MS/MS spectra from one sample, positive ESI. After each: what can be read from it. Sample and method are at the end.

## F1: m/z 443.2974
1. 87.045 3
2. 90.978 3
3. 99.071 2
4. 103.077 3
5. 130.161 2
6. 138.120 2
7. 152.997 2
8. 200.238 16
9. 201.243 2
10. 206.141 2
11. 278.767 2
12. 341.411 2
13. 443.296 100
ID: Low-mass fragments fit 130.161 C8H20N+, 87.045 C4H7O2+. Elutes at 10.5 min.

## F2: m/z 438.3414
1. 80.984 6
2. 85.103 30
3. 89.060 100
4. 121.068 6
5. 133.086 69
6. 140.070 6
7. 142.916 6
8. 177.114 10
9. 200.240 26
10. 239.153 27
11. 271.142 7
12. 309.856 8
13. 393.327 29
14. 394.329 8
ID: Candidate ion formulas, none certain: C22H48NO7+, score 0.25. Low-mass fragments fit 89.060 C4H9O2+, 85.103 C6H13+. Elutes at 7.8 min.

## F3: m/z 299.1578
1. 81.070 2
2. 89.060 2
3. 102.092 4 [C5H12NO+ loss of C7H12NNaO4]
4. 123.092 8 [C7H11N2+ loss of C5H13NaO5]
5. 123.117 3 [C9H15+ loss of C3H9N2NaO5]
6. 124.037 2
7. 125.045 13 [C3H9O5+ loss of C9H15N2Na]
8. 126.053 2
9. 143.094 4
10. 151.087 4 [C8H11N2O+ loss of C4H13NaO4]
11. 170.079 4 [C6H13NNaO3+ loss of C6H11NO2]
12. 171.126 2
13. 193.138 3
14. 196.094 82 [C8H15NNaO3+ loss of C4H9NO2]
15. 197.098 10
16. 198.110 5 [C8H17NNaO3+ loss of C4H7NO2]
17. 202.107 3
18. 212.090 2
19. 216.123 3
20. 250.154 2
21. 281.147 6 [C12H22N2NaO4+ loss of H2O]
22. 282.151 2
23. 299.158 100 [C12H24N2NaO5+ precursor]
ID: Ion C12H24N2NaO5+, likely [M+Na]+ of C12H24N2O5; structure open. Another ion of the same compound would help confirm this. Estimated probability 0.86. Elutes at 0.3 min.

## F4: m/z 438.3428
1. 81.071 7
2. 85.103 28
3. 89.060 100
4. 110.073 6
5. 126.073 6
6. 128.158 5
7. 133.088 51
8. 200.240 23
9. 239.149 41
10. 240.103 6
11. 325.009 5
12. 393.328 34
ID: Candidate ion formulas, none certain: C22H48NO7+, score 0.33. Low-mass fragments fit 89.060 C4H9O2+, 85.103 C6H13+, 81.071 C6H9+. Elutes at 9.5 min.

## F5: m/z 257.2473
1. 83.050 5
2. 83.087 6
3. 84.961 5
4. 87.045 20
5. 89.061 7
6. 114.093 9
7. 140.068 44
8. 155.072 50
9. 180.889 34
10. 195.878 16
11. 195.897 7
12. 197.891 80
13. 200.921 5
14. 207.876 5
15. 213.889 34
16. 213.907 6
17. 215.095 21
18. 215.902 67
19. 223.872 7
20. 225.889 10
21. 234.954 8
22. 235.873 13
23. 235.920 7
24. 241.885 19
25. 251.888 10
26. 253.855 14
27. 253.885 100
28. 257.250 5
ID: Low-mass fragments fit 89.061 C4H9O2+, 87.045 C4H7O2+, 83.087 C6H11+. Elutes at 11.9 min.

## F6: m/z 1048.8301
1. 81.071 3
2. 83.087 3
3. 89.061 4
4. 93.071 1
5. 95.017 2
6. 95.087 4
7. 97.103 2
8. 103.076 29 [C5H11O2+]
9. 109.103 1
10. 121.102 2
11. 133.087 2
12. 147.049 2
13. 147.104 5 [C7H15O3+]
14. 309.228 3
15. 309.278 100 [C20H37O2+]
16. 310.282 22
17. 311.291 2
18. 353.308 1
19. 447.350 1
ID: Ion C58H114NO14+, likely [M+NH4]+ of C58H110O14; structure open. Estimated probability 0.86. Elutes at 10.6 min.
Ranked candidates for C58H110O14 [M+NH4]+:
20% CCCCCCCCC=CCCCCCCCC(=O)OCCOCCOCCOCCOCCOCCOCCOCCOCCOCCOCCOC(=O)CCCCCCCC=CCCCCCCCC (in silico)
80% not listed

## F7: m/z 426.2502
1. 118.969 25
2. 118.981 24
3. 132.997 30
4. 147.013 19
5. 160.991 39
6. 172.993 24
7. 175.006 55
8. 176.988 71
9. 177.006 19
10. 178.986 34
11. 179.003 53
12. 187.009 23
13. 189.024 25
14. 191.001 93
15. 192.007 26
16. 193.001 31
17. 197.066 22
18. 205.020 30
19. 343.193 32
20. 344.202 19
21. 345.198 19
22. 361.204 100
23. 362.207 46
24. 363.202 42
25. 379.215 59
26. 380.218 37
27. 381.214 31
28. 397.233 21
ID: Reads as calcium adduct ion (CaC17H39N4O4Na+). Estimated probability 0.57. Elutes at 9.0 min.

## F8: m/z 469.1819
1. 84.989 1
2. 133.065 50 [C9H9O+]
3. 134.069 3
4. 140.069 2
5. 221.191 2
6. 267.101 2
7. 319.115 19 [C15H20NaO6+ loss of C9H10O2]
8. 423.184 2 [C23H28NaO6+ loss of CH2O2]
9. 425.085 2
10. 444.304 2
11. 451.182 8
12. 469.181 100 [C24H30NaO8+ precursor]
ID: Best ion formula, uncertain: C24H30NaO8+. Estimated probability 0.54. Elutes at 4.6 min.

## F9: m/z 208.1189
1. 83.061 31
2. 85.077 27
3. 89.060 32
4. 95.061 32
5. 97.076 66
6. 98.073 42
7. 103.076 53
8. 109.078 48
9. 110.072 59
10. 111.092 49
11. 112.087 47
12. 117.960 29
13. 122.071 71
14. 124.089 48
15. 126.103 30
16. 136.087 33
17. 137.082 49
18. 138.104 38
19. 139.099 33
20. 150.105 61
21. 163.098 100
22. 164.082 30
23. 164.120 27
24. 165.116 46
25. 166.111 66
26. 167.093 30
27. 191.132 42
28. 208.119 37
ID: Candidate ion formulas, none certain: C9H14N5O+, score 0.17. Losses from the precursor: CH3NO to 163.098. Low-mass fragments fit 109.078 C6H9N2+, 89.060 C4H9O2+, 85.077 C4H9N2+, 83.061 C4H7N2+. Elutes at 10.5 min.

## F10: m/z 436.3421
1. 89.061 4
2. 111.045 5 [C6H7O2+]
3. 123.871 4
4. 149.023 100 [C8H5O3+]
5. 150.029 15
6. 155.070 29
7. 156.076 17
8. 157.077 4
9. 167.036 18 [C8H7O4+]
10. 173.083 5 [C8H13O4+]
11. 232.026 4
12. 308.828 4
13. 348.700 5
ID: Ion C26H46NO4+, likely [M+NH4]+ of C26H42O4; structure open. Class: Benzene and substituted derivatives. This scan alone may not settle the call. Estimated probability 0.83. Elutes at 0.9 min.
Ranked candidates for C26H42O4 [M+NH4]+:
8% Dinonyl phthalate, CCCCCCCCCOC(=O)c1ccccc1C(=O)OCCCCCCCCC
4% bis(2-ethylheptyl) benzene-1,2-dicarboxylate, CCCCCC(CC)COC(=O)c1ccccc1C(=O)OCC(CC)CCCCC
4% Di(2,6-dimethyl-4-heptyl) phthalate, CC(C)CC(CC(C)C)OC(=O)c1ccccc1C(=O)OC(CC(C)C)CC(C)C
4% dinonan-2-yl benzene-1,3-dicarboxylate, CCCCCCCC(C)OC(=O)c1cccc(C(=O)OC(C)CCCCCCC)c1
80% not listed

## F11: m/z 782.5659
1. 86.098 31 [C5H12N+]
2. 95.902 5
3. 137.055 6
4. 146.982 100 [C2H5NaO4P+]
5. 184.076 10
6. 212.085 7
7. 305.892 6
8. 356.155 6
9. 377.902 7
10. 468.863 7
11. 577.523 9
12. 594.835 7
13. 599.516 32
14. 600.510 12
15. 723.509 25
16. 724.512 7
17. 725.828 7
ID: Tentatively the lipid PC O-34:2;O (C42H82NO8P, [M+Na]+). Estimated probability 0.59. Elutes at 7.5 min.

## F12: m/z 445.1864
1. 81.035 2
2. 83.050 3
3. 89.061 3
4. 103.077 2
5. 107.086 2
6. 111.045 3
7. 119.086 86 [C9H11+]
8. 120.091 11
9. 129.055 2
10. 133.065 100 [C9H9O+]
11. 135.082 3
12. 139.010 2
13. 149.062 9 [C9H9O2+]
14. 151.077 3
15. 155.072 11
16. 275.117 2
17. 279.123 2
ID: Ion C24H29O8+, likely [M+H]+ of C24H28O8; structure open. Estimated probability 0.73. Elutes at 4.4 min.

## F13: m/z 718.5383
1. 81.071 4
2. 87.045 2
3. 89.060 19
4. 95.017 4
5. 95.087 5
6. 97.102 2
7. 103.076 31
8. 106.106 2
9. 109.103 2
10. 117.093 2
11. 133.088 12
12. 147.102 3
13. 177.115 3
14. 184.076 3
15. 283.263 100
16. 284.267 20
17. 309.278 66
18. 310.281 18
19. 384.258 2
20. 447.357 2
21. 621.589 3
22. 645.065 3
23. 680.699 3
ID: Candidate ion formulas, none certain: C39H77NO8P+, score 0.58. Top candidate: [M+H]+ of C39H76NO8P. If C39H77NO8P+: fragment formulas: 309.278 C20H37O2+, 283.263 C18H35O2+, 103.076 C5H11O2+, 95.087 C7H11+, 81.071 C6H9+. Elutes at 9.6 min.

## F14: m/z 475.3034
1. 78.975 1
2. 89.061 2
3. 111.046 1
4. 147.118 1
5. 155.070 22
6. 173.082 3
7. 200.237 55
8. 201.244 8
9. 217.109 2
10. 243.018 1
11. 251.022 4
12. 251.047 84 [C12H12O4P+]
13. 252.050 14
14. 307.109 69 [C16H20O4P+ loss of C12H24]
15. 308.113 16
16. 345.279 1
17. 363.172 100 [C20H28O4P+ loss of C8H16]
18. 364.175 26
19. 365.186 2
20. 389.184 3
21. 419.235 17 [C24H36O4P+ loss of C4H8]
22. 420.245 3
23. 433.207 12
24. 434.218 2
ID: Best ion formula, uncertain: C28H44O4P+. Estimated probability 0.58. Elutes at 8.8 min.
Ranked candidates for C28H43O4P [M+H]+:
41% bis(2,4-ditert-butylphenyl) hydrogen phosphate, CC(C)(C)c1ccc(OP(=O)(O)Oc2ccc(C(C)(C)C)cc2C(C)(C)C)c(C(C)(C)C)c1
59% not listed

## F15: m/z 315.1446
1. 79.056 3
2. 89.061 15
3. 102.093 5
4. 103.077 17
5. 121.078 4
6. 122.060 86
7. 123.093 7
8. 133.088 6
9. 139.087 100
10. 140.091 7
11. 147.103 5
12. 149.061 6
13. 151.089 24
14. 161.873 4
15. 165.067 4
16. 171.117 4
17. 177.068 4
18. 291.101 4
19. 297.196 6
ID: Low-mass fragments fit 123.093 C7H11N2+, 89.061 C4H9O2+. Elutes at 2.1 min.

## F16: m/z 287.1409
1. 90.977 16
2. 114.093 4
3. 128.144 3
4. 139.087 2
5. 140.070 1
6. 147.119 1
7. 158.118 9
8. 174.994 4
9. 175.015 100 [C6H8O4P+ loss of C8H16]
10. 176.019 7
11. 187.144 1
12. 220.937 5
13. 231.078 22 [C10H16O4P+ loss of C4H8]
14. 237.911 1
15. 240.273 1
16. 242.215 4
ID: Best ion formula, uncertain: C14H24O4P+. Estimated probability 0.64. Elutes at 4.3 min.
Ranked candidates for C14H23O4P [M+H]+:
38% dibutyl phenyl phosphate, CCCCOP(=O)(OCCCC)Oc1ccccc1
62% not listed

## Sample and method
Sample origin: Homo sapiens
Instrument: Q Exactive
Preparation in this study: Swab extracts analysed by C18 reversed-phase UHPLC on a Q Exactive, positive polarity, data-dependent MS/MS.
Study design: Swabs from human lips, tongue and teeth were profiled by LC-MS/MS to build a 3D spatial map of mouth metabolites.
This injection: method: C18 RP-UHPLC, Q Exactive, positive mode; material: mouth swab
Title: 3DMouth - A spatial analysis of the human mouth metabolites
